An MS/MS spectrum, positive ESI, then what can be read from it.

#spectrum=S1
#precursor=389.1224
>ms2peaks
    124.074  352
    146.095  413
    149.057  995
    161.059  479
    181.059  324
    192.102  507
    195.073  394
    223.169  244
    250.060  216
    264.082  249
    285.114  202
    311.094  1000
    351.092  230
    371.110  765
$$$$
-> Tentative composition C20H21O8+. This spectrum alone may not be enough to confirm it. Much of the strong signal is not assigned to this ion. Observed at 172 s.

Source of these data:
Sample origin: Homo sapiens
Instrument: maXis
Material: feces
Clinical group: liver cirrhosis
Method: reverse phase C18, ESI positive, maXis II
Extract: methanol-water (1:1)
Project: twin study
Keywords: fecal, NAFLD, twins
